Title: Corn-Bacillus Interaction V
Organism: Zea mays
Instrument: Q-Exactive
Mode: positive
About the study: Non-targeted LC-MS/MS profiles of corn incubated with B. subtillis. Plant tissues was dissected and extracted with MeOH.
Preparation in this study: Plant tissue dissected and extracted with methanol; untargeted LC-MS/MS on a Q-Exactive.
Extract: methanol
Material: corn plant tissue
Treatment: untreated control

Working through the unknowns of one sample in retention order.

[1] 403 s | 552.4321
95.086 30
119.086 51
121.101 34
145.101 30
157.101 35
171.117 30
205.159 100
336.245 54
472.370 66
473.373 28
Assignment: By mass alone: 171.117 C13H15+, 157.101 C12H13+, 145.101 C11H13+, 119.086 C9H11+, 95.086 C7H11+. No formula scored well. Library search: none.

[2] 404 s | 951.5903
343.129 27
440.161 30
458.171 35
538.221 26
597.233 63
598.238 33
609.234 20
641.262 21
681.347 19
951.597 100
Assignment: No formula scored well. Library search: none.

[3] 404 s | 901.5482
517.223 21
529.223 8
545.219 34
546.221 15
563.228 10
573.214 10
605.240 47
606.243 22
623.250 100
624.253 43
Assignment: Ion C55H73N4O7+, likely [M+H]+ of C55H72N4O7; structure open. Estimated probability 0.89.
Fragment ions: m/z 623.250 C35H35N4O7+ | m/z 605.240 C35H33N4O6+ | m/z 573.214 C34H29N4O5+ | m/z 563.228 C33H31N4O5+ | m/z 545.219 C33H29N4O4+
Structure candidates for C55H72N4O7 [M+H]+, most likely first: C=Cc1c(C)c2cc3nc(c4c5[nH]c(cc6nc(cc1[nH]2)C(C=O)=C6CC)c(C)c5C(=O)C4(O)C(=O)OC)C(CCC(=O)OCC=C(C)CCCC(C)CCCC(C)CCCC(C)C)C3C (25%) | other (75%)

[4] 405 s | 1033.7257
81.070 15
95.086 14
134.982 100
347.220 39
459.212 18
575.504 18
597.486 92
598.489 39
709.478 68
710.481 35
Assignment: By mass alone: 95.086 C7H11+, 81.070 C6H9+. No formula scored well. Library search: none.

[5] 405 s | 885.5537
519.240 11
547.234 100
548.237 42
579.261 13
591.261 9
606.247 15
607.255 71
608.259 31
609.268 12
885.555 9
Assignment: Ion C55H73N4O6+, likely [M+H]+ of C55H72N4O6; structure open. This scan alone may not settle the call. Estimated probability 0.83.
Fragment ions: m/z 885.555 precursor | m/z 609.268 C35H37N4O6+ | m/z 607.255 C35H35N4O6+ | m/z 606.247 C35H34N4O6+• | m/z 591.261 C35H35N4O5+ | m/z 579.261 C34H35N4O5+ | m/z 547.234 C33H31N4O4+ | m/z 519.240 C32H31N4O3+
Structure candidates for C55H72N4O6 [M+H]+, most likely first: C=CC1=C(C)C2=NC1=CC1=NC(=C(CC)C1=CO)C=c1[nH]c3c(c1C)C(=O)C(C(=O)OC)C=3C1=NC(=C2)C(C)C1CCC(=O)OCC=C(C)CCCC(C)CCCC(C)CCCC(C)C (30%) | C=CC1=C(C)C2=NC1=CC1=NC(=CC3=NC4=C(C5=NC(=C2)C(C)C5CCC(=O)OCC=C(C)CCCC(C)CCCC(C)CCCC(C)C)C(O)(C(=O)OC)C(=O)C4=C3C)C(CC)=C1C (6%) | C=CC1=C2C=C3N=C(C=c4[nH]c5c(c4C)C(=O)C(C(=O)OC)C=5C4=NC(=CC(=N2)C1=CO)C(C)C4CCC(=O)OCC=C(C)CCCC(C)CCCC(C)CCCC(C)C)C(CC)=C3C (3%) | other (61%)

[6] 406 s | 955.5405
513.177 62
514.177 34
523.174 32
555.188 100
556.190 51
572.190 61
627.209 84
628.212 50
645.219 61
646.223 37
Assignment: No formula scored well. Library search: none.

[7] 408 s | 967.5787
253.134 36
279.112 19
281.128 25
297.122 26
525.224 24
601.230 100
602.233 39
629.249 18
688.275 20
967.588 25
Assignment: No formula scored well. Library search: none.

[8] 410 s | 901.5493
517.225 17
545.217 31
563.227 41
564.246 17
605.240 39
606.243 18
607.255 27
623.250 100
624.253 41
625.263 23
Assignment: Ion C55H73N4O7+, likely [M+H]+ of C55H72N4O7; structure open. Estimated probability 0.72.
Fragment ions: m/z 625.263 C35H37N4O7+ | m/z 623.250 C35H35N4O7+ | m/z 607.255 C35H35N4O6+ | m/z 605.240 C35H33N4O6+ | m/z 563.227 C33H31N4O5+ | m/z 545.217 C33H29N4O4+
Structure candidates for C55H72N4O7 [M+H]+, most likely first: C=Cc1c(C)c2cc3nc(c4c5[nH]c(cc6nc(cc1[nH]2)C(C=O)=C6CC)c(C)c5C(=O)C4(O)C(=O)OC)C(CCC(=O)OCC=C(C)CCCC(C)CCCC(C)CCCC(C)C)C3C (14%) | C=CC1=C(C)C2=NC1=CC1=NC(=C(CC)C1=CO)C=c1[nH]c3c(c1C)C(=O)C(O)(C(=O)OC)C=3C1=NC(=C2)C(C)C1CCC(=O)OCC=C(C)CCCC(C)CCCC(C)CCCC(C)C (4%) | other (82%)

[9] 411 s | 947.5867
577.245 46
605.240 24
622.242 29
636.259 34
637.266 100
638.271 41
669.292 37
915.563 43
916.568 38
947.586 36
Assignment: Mass differences fit CH4O to 915.563. No formula scored well. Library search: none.

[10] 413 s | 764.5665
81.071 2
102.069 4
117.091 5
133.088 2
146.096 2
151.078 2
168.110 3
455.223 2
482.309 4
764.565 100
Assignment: A weak lead: HexCer 36:2;O3, C42H79NO9, [M+Na]+. This scan alone may not settle the call. Estimated probability 0.66.
Fragment ions: m/z 764.565 precursor | m/z 455.223 C21H36NaO9+ | m/z 146.096 C10H12N+ | m/z 117.091 C6H13O2+ | m/z 81.071 C6H9+

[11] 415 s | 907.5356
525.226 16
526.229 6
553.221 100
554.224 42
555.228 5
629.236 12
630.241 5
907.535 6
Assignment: Ion formula probably C55H72N4NaO6+. Estimated probability 0.51.
Structure candidates for C55H72N4O6 [M+Na]+, most likely first: Pheophytin-b, C=Cc1c(C)c2cc3nc(c4c5[nH]c(cc6nc(cc1[nH]2)C(C=O)=C6CC)c(C)c5C(=O)C4C(=O)OC)C(CCC(=O)OCC=C(C)CCCC(C)CCCC(C)CCCC(C)C)C3C (13%) | other (87%)

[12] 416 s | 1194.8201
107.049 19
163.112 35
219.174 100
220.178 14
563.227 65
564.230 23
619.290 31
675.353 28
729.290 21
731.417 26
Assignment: [M+NH4]+ of C73H108O12, probably Antioxidant 1010, CC(C)(C)c1cc(CCC(=O)OCC(COC(=O)CCc2cc(C(C)(C)C)c(O)c(C(C)(C)C)c2)(COC(=O)CCc2cc(C(C)(C)C)c(O)c(C(C)(C)C)c2)COC(=O)CCc2cc(C(C)(C)C)c(O)c(C(C)(C)C)c2)cc(C(C)(C)C)c1O. Estimated probability 0.83.
Fragment ions: m/z 731.417 C44H59O9+ | m/z 729.290 C41H45O12+ | m/z 675.353 C40H51O9+ | m/z 219.174 C15H23O+ (piece *Cc1cc(C(C)(C)C)c(O)c(C(C)(C)C)c1) | m/z 163.112 C11H15O+ | m/z 107.049 C7H7O+ hydroxybenzyl
Structure candidates for C73H108O12 [M+NH4]+, most likely first: Antioxidant 1010, CC(C)(C)c1cc(CCC(=O)OCC(COC(=O)CCc2cc(C(C)(C)C)c(O)c(C(C)(C)C)c2)(COC(=O)CCc2cc(C(C)(C)C)c(O)c(C(C)(C)C)c2)COC(=O)CCc2cc(C(C)(C)C)c(O)c(C(C)(C)C)c2)cc(C(C)(C)C)c1O (83%) | other (17%)

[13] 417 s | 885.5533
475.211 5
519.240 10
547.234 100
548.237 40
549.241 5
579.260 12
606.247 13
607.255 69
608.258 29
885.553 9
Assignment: Ion C55H73N4O6+, likely [M+H]+ of C55H72N4O6; structure open. Class: Tetrapyrroles and derivatives. Estimated probability 0.89.
Fragment ions: m/z 885.553 precursor | m/z 607.255 C35H35N4O6+ | m/z 606.247 C35H34N4O6+• | m/z 579.260 C34H35N4O5+ | m/z 547.234 C33H31N4O4+ | m/z 519.240 C32H31N4O3+
Structure candidates for C55H72N4O6 [M+H]+, most likely first: C=CC1=C(C)C2=NC1=CC1=NC(=C(CC)C1=CO)C=c1[nH]c3c(c1C)C(=O)C(C(=O)OC)C=3C1=NC(=C2)C(C)C1CCC(=O)OCC=C(C)CCCC(C)CCCC(C)CCCC(C)C (30%) | C=CC1=C(C)C2=NC1=CC1=NC(=CC3=NC4=C(C5=NC(=C2)C(C)C5CCC(=O)OCC=C(C)CCCC(C)CCCC(C)CCCC(C)C)C(O)(C(=O)OC)C(=O)C4=C3C)C(CC)=C1C (7%) | C=CC1=C2C=C3N=C(C=c4[nH]c5c(c4C)C(=O)C(C(=O)OC)C=5C4=NC(=CC(=N2)C1=CO)C(C)C4CCC(=O)OCC=C(C)CCCC(C)CCCC(C)CCCC(C)C)C(CC)=C3C (4%) | other (59%)

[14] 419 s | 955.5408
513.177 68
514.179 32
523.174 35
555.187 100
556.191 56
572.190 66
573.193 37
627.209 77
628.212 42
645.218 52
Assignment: No formula scored well. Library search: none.
